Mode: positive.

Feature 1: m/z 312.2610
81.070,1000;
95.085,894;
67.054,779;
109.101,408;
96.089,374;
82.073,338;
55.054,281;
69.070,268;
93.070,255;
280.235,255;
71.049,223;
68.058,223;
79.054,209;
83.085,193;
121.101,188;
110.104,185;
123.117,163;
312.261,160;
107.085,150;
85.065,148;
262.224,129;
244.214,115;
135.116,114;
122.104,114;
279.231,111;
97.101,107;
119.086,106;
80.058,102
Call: The ion is C19H35O3+. What was isolated is the M+1 isotope of that ion. (p = 0.98). Retention time: 6.8 min.

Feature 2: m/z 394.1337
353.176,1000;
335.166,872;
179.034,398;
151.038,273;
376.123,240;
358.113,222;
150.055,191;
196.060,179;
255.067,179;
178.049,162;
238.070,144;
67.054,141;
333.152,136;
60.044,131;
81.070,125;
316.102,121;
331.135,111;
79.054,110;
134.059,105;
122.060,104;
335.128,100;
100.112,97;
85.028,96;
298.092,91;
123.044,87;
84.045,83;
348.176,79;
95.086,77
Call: Likely formula C15H23NO11 ([M+H]+, ion C15H24NO11+). (p = 0.93). Retention time: 7.2 min.
Candidates for C15H23NO11 [M+H]+, with the chance of each: CC(=O)NC1C(O)CC(O)(C(=O)O)OC1C(OC(C)=O)C(O)COC(C)=O, p=0.35; CC(=O)NC(C(O)CC(=O)C(=O)O)C(O)C(OC(C)=O)C(O)COC(C)=O, p=0.10; CC(=O)NC1C(O)CC(O)(C(=O)O)OC1C(O)C(COC(C)=O)OC(C)=O, p=0.09; CC(=O)NC(C(O)CC(=O)C(=O)O)C(O)C(O)C(COC(C)=O)OC(C)=O, p=0.04; CC(=O)NC1C(O)CC(OC(C)=O)(C(=O)OC(C)=O)OC1C(O)C(O)CO, p=0.03; none of these, p=0.39
Peaks: 60.044: C2H6NO+; 67.054: C5H7+; 79.054: C6H7+; 81.070: C6H9+; 84.045: C4H6NO+; 85.028: C4H5O2+; 95.086: C7H11+; 100.112: C6H14N+; 122.060: C7H8NO+; 123.044: C7H7O2+; 134.059: C8H8NO+; 150.055: C8H8NO2+; 151.038: C8H7O3+; 178.049: C9H8NO3+; 179.034: C9H7O4+; 196.060: C9H10NO4+ (loss of C6H14O7); 298.092: C13H16NO7+ (loss of C2H8O4); 316.102: C13H18NO8+ (loss of C2H6O3); 358.113: C15H20NO9+ (loss of 2 H2O); 376.123: C15H22NO10+ (loss of H2O)

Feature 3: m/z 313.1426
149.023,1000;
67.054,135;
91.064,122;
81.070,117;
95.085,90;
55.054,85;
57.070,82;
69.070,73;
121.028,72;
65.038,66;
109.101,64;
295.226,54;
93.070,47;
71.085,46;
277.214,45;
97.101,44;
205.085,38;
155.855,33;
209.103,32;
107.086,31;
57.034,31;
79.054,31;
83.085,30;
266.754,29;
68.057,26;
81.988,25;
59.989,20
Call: [M+H]+ of C19H20O4; probably Benzyl butyl phthalate, CCCCOC(=O)c1ccccc1C(=O)OCc1ccccc1 or a near isomer. (p = 0.89). Retention time: 7.2 min.
Candidates for C19H20O4 [M+H]+, with the chance of each: Benzyl butyl phthalate, CCCCOC(=O)c1ccccc1C(=O)OCc1ccccc1, p=0.48; none of these, p=0.52
Peaks: 55.054: C4H7+; 57.070: C4H9+; 65.038: C5H5+; 67.054: C5H7+; 69.070: C5H9+; 71.085: C5H11+; 81.070: C6H9+; 93.070: C7H9+; 95.085: C7H11+; 97.101: C7H13+; 109.101: C8H13+; 121.028: C7H5O2+ (loss of C12H16O2); 149.023: C8H5O3+ (loss of C11H16O)

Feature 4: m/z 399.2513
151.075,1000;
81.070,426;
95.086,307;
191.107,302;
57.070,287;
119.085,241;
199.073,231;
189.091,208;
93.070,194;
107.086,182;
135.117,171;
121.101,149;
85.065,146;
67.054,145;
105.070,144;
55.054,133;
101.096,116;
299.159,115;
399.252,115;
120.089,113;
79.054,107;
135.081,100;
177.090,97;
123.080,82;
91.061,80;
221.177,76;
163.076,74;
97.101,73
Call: Tentatively Tri(butoxyethyl)phosphate, CCCCOCCOP(=O)(OCCOCCCC)OCCOCCCC (C18H39O7P, [M+H]+). This scan alone may not settle the call. (p = 0.56). Retention time: 7.3 min.
Candidates for C18H39O7P [M+H]+, with the chance of each: Tri(butoxyethyl)phosphate, CCCCOCCOP(=O)(OCCOCCCC)OCCOCCCC, p=0.56; tris[2-(2-methylpropoxy)ethyl] phosphate, CC(C)COCCOP(=O)(OCCOCC(C)C)OCCOCC(C)C, p=0.03; none of these, p=0.41
Peaks: 55.054: C4H7+; 57.070: C4H9+; 67.054: C5H7+; 79.054: C6H7+; 81.070: C6H9+; 85.065: C5H9O+; 93.070: C7H9+; 95.086: C7H11+; 97.101: C7H13+; 101.096: C6H13O+; 105.070: C8H9+; 107.086: C8H11+; 119.085: C9H11+; 121.101: C9H13+; 123.080: C8H11O+; 135.081: C9H11O+; 135.117: C10H15+; 151.075: C9H11O2+; 163.076: C10H11O2+; 177.090: C11H13O2+; 189.091: C12H13O2+; 191.107: C12H15O2+; 199.073: C6H16O5P+; 399.252: precursor

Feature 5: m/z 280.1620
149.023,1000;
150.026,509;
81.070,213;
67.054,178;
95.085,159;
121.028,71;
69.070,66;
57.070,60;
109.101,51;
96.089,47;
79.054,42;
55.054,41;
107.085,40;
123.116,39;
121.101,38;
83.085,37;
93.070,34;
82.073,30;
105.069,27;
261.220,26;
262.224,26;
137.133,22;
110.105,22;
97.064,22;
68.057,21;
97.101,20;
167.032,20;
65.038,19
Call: Likely formula C16H22O4 ([M+H]+, ion C16H23O4+). What was isolated is the M+1 isotope of that ion. (p = 0.92). Retention time: 7.3 min.

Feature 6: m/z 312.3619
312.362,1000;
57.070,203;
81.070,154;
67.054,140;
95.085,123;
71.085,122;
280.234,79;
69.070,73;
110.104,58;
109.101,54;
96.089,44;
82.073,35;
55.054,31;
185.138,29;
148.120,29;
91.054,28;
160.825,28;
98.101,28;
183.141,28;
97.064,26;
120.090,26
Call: Tentative composition C21H46N+. This scan alone may not settle the call. Retention time: 7.4 min.

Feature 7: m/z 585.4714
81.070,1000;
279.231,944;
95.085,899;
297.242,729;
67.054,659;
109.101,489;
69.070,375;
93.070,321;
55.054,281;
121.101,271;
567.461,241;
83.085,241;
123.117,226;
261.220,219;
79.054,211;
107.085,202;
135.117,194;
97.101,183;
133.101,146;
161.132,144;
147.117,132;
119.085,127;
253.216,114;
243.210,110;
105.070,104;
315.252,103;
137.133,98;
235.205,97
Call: Tentative composition C34H65O7+. Retention time: 7.5 min.
Peaks: 55.054: C4H7+; 67.054: C5H7+; 69.070: C5H9+; 79.054: C6H7+; 81.070: C6H9+; 83.085: C6H11+; 93.070: C7H9+; 95.085: C7H11+; 97.101: C7H13+; 105.070: C8H9+; 107.085: C8H11+; 109.101: C8H13+; 119.085: C9H11+; 121.101: C9H13+; 123.117: C9H15+; 133.101: C10H13+; 135.117: C10H15+; 137.133: C10H17+; 147.117: C11H15+; 161.132: C12H17+; 235.205: C16H27O+; 243.210: C18H27+; 253.216: C16H29O2+; 261.220: C18H29O+; 279.231: C18H31O2+; 297.242: C18H33O3+; 315.252: C18H35O4+; 567.461: C34H63O6+ (loss of H2O)

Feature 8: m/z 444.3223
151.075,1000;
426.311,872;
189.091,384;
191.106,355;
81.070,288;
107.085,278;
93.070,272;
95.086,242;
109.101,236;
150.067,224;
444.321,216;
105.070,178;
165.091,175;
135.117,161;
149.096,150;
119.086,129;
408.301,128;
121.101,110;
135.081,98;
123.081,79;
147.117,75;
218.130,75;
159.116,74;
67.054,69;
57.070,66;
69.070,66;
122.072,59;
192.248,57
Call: Neutral losses: H2O to 426.311, 2 H2O to 408.301. Ranked ion formulas (unconfirmed): C26H42N3O3+ (97% of fragment height). Top candidate: [M+H]+ of C26H41N3O3. Under C26H42N3O3+: fragments: 426.311 C26H40N3O2+, 408.301 C26H38N3O+, 191.106 C12H15O2+, 189.091 C12H13O2+, 165.091 C10H13O2+, 159.116 C12H15+, 151.075 C9H11O2+, 149.096 C10H13O+, 147.117 C11H15+, 135.117 C10H15+, 135.081 C9H11O+, 123.081 C8H11O+, 121.101 C9H13+, 119.086 C9H11+, 109.101 C8H13+, 107.085 C8H11+, 105.070 C8H9+, 95.086 C7H11+, 93.070 C7H9+, 81.070 C6H9+, 69.070 C5H9+, 67.054 C5H7+, 57.070 C4H9+. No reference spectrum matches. Retention time: 7.5 min.

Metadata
Organism or sample type: Mus musculus
Instrument: Q Exactive
Study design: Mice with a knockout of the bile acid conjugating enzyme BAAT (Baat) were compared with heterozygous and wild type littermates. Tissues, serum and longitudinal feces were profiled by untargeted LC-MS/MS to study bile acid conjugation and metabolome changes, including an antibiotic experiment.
Genotype: heterozygous Baat knockout
Extract: 70% methanol
Material: feces
Title: BAAT knockout mouse metabolome
Tags: Mouse, bile acid, BAAT
